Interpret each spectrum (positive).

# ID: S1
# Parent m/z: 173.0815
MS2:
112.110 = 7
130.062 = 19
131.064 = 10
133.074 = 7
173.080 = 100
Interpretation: Tentative composition C8H13O4+. Eluted at 10.4 min.

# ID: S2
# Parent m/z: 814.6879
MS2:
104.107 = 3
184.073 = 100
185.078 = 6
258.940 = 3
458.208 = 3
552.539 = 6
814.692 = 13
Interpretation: Probably SM 42:2;O2, C47H93N2O6P, as [M+H]+. What was isolated is the M+1 isotope of that ion. Estimated probability 0.73. Eluted at 6.7 min.

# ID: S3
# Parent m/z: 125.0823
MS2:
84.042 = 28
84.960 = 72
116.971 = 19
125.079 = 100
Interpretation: Tentative composition C5H9N4+. This scan alone may not settle the call. Eluted at 5.4 min.

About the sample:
Sample origin: Homo sapiens
Instrument: impact
Study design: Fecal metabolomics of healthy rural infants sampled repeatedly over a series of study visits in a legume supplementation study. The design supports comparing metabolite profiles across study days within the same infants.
Time: day 18
Clinical group: healthy
Method: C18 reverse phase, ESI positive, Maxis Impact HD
Extract: ethanol-water (9:1)
Material: feces
Dataset: Malawi Legume Study
MassIVE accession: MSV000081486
